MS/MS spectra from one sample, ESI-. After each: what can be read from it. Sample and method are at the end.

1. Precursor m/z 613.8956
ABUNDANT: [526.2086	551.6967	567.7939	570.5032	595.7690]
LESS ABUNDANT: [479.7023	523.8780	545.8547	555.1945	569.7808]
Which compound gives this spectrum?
Reads as inorganic or metal-containing ion. Estimated probability 0.65. The spectrum may be mixed. Eluted at 43.5 min. Energy setting: 35.

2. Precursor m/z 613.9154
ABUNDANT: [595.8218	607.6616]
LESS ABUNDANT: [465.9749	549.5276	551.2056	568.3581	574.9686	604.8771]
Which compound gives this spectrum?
Reads as inorganic or metal-containing ion. Estimated probability 0.65. The spectrum may be mixed. Eluted at 45.3 min. Energy setting: 35.

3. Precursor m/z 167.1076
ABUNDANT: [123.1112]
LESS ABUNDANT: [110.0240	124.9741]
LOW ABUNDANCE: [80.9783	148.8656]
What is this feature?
Ion formula probably C10H15O2-. Some main peaks are unassigned, so the spectrum may be mixed. Eluted at 46.3 min. Energy setting: 35.

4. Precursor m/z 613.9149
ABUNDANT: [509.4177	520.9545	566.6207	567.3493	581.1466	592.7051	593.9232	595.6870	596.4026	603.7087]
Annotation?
Reads as inorganic or metal-containing ion. Estimated probability 0.65. The spectrum may be mixed. Eluted at 47.1 min. Energy setting: 35.

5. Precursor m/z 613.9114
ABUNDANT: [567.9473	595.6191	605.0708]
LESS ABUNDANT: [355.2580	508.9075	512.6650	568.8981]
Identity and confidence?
Reads as inorganic or metal-containing ion. Estimated probability 0.65. The spectrum may be mixed. Eluted at 35.2 min. Energy setting: 35.

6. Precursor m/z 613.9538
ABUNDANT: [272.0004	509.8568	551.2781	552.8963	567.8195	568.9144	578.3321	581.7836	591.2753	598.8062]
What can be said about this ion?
Reads as inorganic or metal-containing ion. Estimated probability 0.65. Eluted at 40.0 min. Energy setting: 35.

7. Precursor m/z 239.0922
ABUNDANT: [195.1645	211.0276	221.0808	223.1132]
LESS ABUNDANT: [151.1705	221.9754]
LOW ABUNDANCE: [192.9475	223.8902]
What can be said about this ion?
Ion formula probably C12H15O5-. Some main peaks are unassigned, so the spectrum may be mixed. The spectrum may be mixed. Eluted at 46.1 min. Energy setting: 35.

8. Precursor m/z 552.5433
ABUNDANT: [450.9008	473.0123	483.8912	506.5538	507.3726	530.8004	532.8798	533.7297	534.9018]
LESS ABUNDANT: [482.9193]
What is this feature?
Reads as inorganic or metal-containing ion. Estimated probability 0.65. Eluted at 37.6 min. Energy setting: 35.

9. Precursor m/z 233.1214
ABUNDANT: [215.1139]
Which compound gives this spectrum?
Ion formula probably C11H21O3S-. The spectrum may be mixed. Eluted at 49.8 min. Energy setting: 35.

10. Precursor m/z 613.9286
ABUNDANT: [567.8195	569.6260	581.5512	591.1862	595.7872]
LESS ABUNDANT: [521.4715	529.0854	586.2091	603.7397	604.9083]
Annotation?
Reads as inorganic or metal-containing ion. Estimated probability 0.65. Eluted at 37.5 min. Energy setting: 35.

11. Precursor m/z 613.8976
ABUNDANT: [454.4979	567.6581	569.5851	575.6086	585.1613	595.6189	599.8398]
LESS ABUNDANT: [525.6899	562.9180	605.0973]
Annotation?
Reads as inorganic or metal-containing ion. Estimated probability 0.65. Eluted at 37.9 min. Energy setting: 35.

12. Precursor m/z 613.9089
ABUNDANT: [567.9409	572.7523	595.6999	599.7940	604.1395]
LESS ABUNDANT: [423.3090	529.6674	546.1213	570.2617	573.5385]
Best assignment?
Reads as inorganic or metal-containing ion. Estimated probability 0.65. The spectrum may be mixed. Eluted at 39.9 min. Energy setting: 35.

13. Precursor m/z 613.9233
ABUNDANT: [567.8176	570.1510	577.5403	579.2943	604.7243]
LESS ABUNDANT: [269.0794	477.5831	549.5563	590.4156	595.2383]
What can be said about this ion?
Reads as inorganic or metal-containing ion. Estimated probability 0.65. The spectrum may be mixed. Eluted at 40.7 min. Energy setting: 35.

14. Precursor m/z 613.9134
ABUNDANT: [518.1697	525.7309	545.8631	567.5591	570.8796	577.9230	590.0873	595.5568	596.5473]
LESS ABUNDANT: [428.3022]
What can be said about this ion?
Reads as inorganic or metal-containing ion. Estimated probability 0.65. The spectrum may be mixed. Eluted at 39.4 min. Energy setting: 35.

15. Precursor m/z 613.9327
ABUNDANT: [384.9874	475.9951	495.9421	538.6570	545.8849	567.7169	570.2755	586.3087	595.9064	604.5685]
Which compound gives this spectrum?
Reads as inorganic or metal-containing ion. Estimated probability 0.65. Eluted at 39.1 min. Energy setting: 35.

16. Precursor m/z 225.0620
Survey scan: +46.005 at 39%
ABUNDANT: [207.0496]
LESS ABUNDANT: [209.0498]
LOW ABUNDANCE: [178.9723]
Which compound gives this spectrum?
Ion formula probably C7H13O8-. Eluted at 44.0 min. Energy setting: 35.

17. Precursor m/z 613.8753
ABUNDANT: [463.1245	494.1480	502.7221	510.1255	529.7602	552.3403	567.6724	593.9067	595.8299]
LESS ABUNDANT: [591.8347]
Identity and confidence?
Reads as inorganic or metal-containing ion. Estimated probability 0.65. The spectrum may be mixed. Eluted at 45.9 min. Energy setting: 35.

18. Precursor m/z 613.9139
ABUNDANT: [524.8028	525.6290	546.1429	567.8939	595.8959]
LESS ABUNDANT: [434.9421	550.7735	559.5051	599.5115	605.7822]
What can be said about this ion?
Reads as inorganic or metal-containing ion. Estimated probability 0.65. The spectrum may be mixed. Eluted at 36.0 min. Energy setting: 35.

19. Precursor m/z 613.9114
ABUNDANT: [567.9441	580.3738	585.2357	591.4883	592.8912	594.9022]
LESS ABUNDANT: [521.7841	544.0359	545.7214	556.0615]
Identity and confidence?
Reads as inorganic or metal-containing ion. Estimated probability 0.65. Eluted at 41.0 min. Energy setting: 35.

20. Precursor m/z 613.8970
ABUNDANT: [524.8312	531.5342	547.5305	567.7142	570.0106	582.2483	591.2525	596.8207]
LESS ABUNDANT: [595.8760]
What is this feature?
Reads as inorganic or metal-containing ion. Estimated probability 0.65. The spectrum may be mixed. Eluted at 40.5 min. Energy setting: 35.

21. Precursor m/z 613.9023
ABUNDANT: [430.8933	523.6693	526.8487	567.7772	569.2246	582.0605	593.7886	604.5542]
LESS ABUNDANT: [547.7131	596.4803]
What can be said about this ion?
Reads as inorganic or metal-containing ion. Estimated probability 0.65. The spectrum may be mixed. Eluted at 34.1 min. Energy setting: 35.

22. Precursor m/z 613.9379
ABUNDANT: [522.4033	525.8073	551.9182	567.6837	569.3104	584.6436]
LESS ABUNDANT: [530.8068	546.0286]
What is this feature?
Reads as inorganic or metal-containing ion. Estimated probability 0.65. The spectrum may be mixed. Eluted at 39.9 min. Energy setting: 35.

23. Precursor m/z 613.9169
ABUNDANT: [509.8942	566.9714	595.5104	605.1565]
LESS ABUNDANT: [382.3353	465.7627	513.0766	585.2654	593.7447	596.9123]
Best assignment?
Reads as inorganic or metal-containing ion. Estimated probability 0.65. The spectrum may be mixed. Eluted at 47.6 min. Energy setting: 35.

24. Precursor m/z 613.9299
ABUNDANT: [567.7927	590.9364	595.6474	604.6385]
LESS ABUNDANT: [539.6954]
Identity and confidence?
Reads as inorganic or metal-containing ion. Estimated probability 0.65. The spectrum may be mixed. Eluted at 34.4 min. Energy setting: 35.

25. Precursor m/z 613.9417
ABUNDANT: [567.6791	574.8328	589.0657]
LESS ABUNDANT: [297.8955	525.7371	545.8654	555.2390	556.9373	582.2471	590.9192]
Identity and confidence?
Reads as inorganic or metal-containing ion. Estimated probability 0.65. Eluted at 37.0 min. Energy setting: 35.

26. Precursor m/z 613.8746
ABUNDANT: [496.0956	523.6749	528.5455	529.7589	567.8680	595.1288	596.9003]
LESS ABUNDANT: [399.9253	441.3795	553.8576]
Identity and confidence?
Reads as inorganic or metal-containing ion. Estimated probability 0.65. Eluted at 47.6 min. Energy setting: 35.

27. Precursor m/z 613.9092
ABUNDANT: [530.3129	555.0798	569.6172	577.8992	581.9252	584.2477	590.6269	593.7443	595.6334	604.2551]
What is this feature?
Reads as inorganic or metal-containing ion. Estimated probability 0.65. The spectrum may be mixed. Eluted at 42.8 min. Energy setting: 35.

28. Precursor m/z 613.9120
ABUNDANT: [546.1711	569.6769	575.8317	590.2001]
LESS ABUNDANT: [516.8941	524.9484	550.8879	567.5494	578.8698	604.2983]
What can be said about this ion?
Reads as inorganic or metal-containing ion. Estimated probability 0.65. The spectrum may be mixed. Eluted at 40.5 min. Energy setting: 35.

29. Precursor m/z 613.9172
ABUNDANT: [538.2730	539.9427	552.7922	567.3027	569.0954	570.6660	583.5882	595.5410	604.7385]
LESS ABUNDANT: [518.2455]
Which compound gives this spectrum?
Reads as inorganic or metal-containing ion. Estimated probability 0.65. Eluted at 38.3 min. Energy setting: 35.

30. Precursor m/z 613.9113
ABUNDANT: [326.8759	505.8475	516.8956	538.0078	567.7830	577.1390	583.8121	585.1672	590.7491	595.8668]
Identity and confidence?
Reads as inorganic or metal-containing ion. Estimated probability 0.65. Eluted at 37.2 min. Energy setting: 35.

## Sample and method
Mass spectrometer: LTQ-FT (Thermo Fisher Scientific)
Sample: blank or medium control
Study: LC-MS analysis of parsley
Accession: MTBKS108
